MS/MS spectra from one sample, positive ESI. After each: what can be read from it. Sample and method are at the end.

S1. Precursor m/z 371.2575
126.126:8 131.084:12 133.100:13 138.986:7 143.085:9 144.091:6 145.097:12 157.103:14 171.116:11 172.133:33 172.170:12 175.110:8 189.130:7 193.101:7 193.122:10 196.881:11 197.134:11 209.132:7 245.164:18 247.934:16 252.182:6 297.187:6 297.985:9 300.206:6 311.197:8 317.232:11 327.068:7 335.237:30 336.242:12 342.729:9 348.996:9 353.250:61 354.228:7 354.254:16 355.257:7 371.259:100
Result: Best ion formula, uncertain: C24H35O3+. It comes off at 4.2 min.

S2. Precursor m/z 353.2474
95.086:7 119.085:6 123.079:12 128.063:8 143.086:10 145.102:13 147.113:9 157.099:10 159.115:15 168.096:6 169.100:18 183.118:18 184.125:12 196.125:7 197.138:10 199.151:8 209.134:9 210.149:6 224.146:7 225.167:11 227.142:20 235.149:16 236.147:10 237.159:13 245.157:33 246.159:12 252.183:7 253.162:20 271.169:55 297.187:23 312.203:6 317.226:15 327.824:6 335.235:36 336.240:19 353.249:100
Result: The ion is C24H33O2+. Possibly formed in the source. It comes off at 4.2 min.

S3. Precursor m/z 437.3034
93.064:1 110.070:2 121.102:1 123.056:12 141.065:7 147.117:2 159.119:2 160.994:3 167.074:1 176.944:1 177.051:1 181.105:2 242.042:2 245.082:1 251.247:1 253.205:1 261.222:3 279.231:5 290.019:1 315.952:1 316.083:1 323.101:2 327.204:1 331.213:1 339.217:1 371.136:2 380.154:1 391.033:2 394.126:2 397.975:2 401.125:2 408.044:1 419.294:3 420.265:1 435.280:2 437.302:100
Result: Best ion formula, uncertain: C27H42NaO3+. This ion alone may not settle the call. It comes off at 4.3 min.

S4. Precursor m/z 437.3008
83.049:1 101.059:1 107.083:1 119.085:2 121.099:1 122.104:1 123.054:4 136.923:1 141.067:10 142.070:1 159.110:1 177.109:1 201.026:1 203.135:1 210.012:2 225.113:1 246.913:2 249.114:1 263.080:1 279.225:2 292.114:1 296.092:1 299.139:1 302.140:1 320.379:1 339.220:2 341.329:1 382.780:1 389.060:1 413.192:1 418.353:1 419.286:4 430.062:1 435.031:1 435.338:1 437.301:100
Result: Fragments with one fitting formula: 101.059 C5H9O2+, 83.049 C5H7O+. No formula scored well. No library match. It comes off at 4.3 min.

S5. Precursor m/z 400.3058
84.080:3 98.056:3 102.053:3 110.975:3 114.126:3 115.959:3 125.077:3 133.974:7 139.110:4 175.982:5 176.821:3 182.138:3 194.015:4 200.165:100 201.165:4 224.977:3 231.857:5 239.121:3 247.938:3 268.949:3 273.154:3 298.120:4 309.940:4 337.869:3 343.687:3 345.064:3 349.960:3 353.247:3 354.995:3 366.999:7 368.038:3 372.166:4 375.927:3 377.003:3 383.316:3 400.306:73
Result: Best ion formula, uncertain: C22H42NO5+. Confidence 0.80. It comes off at 4.2 min.
Peaks: 200.165 C11H22NO2+ | 400.306 C22H42NO5+ precursor

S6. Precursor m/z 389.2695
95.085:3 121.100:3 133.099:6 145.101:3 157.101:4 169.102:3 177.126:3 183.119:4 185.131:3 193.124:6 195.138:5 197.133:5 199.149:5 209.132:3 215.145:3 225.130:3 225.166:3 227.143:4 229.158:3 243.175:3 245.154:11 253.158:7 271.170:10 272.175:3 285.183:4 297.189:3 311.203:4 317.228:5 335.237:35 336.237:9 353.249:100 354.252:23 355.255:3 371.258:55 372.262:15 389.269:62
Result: The ion is C24H37O4+. This scan alone may not settle the call. It comes off at 4.2 min.

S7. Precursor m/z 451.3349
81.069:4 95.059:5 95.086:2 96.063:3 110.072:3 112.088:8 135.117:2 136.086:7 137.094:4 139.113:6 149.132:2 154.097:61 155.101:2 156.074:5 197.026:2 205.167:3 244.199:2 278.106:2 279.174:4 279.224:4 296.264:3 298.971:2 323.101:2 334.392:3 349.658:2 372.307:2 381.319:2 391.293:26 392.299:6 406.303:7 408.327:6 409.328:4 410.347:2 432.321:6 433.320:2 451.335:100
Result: Losses from the precursor: HNCO to 408.327. Fragments with one fitting formula: 154.097 C7H12N3O+, 136.086 C7H10N3+, 81.069 C6H9+. No formula scored well. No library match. It comes off at 4.2 min.

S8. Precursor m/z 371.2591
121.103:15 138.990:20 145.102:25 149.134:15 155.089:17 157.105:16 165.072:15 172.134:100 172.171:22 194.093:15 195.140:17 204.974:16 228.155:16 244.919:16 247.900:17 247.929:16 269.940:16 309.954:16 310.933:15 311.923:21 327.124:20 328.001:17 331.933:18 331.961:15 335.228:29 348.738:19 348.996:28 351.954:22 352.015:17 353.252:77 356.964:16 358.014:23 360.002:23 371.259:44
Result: The ion is C24H35O3+. This scan alone may not settle the call. Much of the strong signal is not assigned to this ion. It comes off at 4.2 min.

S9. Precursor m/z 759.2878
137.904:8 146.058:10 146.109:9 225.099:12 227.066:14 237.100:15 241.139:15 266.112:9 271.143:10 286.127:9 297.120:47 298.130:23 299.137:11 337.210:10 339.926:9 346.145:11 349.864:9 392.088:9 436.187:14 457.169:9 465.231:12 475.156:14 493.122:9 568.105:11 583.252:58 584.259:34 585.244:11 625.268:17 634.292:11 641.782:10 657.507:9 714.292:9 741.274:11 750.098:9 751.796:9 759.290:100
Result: Likely formula C39H42N4O12 ([M+H]+, ion C39H43N4O12+). This scan alone may not settle the call. Confidence 0.81. It comes off at 4.3 min.
Peaks: 146.109 C11H14+• | 225.099 C11H15NO4+• | 227.066 C9H11N2O5+ | 241.139 C8H21N2O6+ | 271.143 C16H19N2O2+ | 297.120 C14H19NO6+• | 298.130 C17H18N2O3+• | 299.137 C14H21NO6+• | 346.145 C10H24N3O10+ | 392.088 C20H14N3O6+ | 436.187 C24H26N3O5+ | 457.169 C21H29O11+ | 475.156 C19H27N2O12+ | 493.122 C25H21N2O9+ | 568.105 C25H20N4O12+• | 584.259 C30H38N3O9+ | 585.244 C30H37N2O10+ | 634.292 C38H40N3O6+ | 741.274 C39H41N4O11+ (H2O lost) | 759.290 C39H43N4O12+ precursor

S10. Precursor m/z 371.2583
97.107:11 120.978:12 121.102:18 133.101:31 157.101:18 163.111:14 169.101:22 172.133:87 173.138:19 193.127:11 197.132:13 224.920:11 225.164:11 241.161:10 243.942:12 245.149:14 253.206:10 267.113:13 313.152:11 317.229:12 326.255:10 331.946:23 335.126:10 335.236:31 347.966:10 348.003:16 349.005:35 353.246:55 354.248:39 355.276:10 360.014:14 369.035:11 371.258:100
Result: The ion is C24H35O3+. Much of the strong signal is not assigned to this ion. It comes off at 4.2 min.

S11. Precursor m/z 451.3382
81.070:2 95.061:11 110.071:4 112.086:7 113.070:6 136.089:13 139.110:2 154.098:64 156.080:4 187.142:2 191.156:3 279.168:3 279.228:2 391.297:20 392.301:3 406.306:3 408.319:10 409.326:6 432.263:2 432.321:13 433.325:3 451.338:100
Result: Fragments with one fitting formula: 156.080 C11H10N+, 112.086 C5H10N3+, 110.071 C5H8N3+, 95.061 C5H7N2+. No formula scored well. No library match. It comes off at 4.2 min.

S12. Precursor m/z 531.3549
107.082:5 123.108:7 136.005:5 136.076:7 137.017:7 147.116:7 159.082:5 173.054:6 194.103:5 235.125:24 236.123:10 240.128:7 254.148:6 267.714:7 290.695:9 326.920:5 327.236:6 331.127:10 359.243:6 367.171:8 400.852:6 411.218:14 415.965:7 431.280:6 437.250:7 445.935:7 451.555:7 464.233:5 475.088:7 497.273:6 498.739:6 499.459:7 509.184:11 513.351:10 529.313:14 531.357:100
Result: Fragments with one fitting formula: 136.076 C8H10NO+, 107.082 C3H11N2O2+. No formula scored well. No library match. It comes off at 4.2 min.

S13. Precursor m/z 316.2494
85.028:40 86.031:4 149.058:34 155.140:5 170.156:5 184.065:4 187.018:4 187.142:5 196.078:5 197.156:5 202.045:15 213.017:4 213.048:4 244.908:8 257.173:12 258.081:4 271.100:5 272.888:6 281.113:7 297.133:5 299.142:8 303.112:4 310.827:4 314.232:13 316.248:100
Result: The ion is C17H34NO4+. It comes off at 4.3 min.

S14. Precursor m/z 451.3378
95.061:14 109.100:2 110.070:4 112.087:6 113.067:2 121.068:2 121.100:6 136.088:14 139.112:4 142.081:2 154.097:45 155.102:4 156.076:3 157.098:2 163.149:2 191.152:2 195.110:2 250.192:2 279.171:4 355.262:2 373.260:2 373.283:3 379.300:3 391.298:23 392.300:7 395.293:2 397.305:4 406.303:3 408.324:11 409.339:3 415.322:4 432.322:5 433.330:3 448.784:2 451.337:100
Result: Fragments with one fitting formula: 156.076 C6H10N3O2+, 154.097 C7H12N3O+, 139.112 C9H15O+, 95.061 C5H7N2+. No formula scored well. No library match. It comes off at 4.2 min.

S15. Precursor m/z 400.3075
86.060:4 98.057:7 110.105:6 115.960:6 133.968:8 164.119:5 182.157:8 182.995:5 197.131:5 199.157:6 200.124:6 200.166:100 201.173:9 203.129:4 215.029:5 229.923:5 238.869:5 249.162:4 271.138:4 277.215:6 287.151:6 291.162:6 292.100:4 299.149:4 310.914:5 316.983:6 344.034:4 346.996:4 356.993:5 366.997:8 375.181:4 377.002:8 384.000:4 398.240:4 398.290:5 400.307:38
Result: Best ion formula, uncertain: C22H42NO5+. This scan alone may not settle the call. It comes off at 4.2 min.

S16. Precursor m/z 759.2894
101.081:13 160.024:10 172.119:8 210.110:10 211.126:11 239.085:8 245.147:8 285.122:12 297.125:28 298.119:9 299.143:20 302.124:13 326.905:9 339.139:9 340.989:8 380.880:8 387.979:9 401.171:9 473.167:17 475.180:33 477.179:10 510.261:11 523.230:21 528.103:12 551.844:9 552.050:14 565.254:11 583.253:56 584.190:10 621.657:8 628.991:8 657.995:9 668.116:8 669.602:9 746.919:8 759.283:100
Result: Likely formula C39H42N4O12 ([M+H]+, ion C39H43N4O12+). This scan alone may not settle the call. Confidence 0.78. It comes off at 4.2 min.
Peaks: 160.024 C5H6NO5+ | 239.085 C19H11+ | 285.122 C16H17N2O3+ | 297.125 C20H15N3+• | 298.119 C16H16N3O3+ | 299.143 C22H19O+ | 302.124 C13H20NO7+ | 339.139 C12H23N2O9+ | 401.171 C21H25N2O6+ | 477.179 C30H25N2O4+ | 523.230 C25H35N2O10+ | 528.103 C27H18N3O9+ | 565.254 C31H37N2O8+ | 584.190 C33H30NO9+ | 759.283 C39H43N4O12+ precursor

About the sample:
Organism or sample type: Homo sapiens
Mass spectrometer: impact
This injection: time: day 18; clinical group: healthy; material: feces; extract: ethanol-water (9:1); method: C18 reverse phase, ESI positive, Maxis Impact HD
Data set: Malawi Legume Study
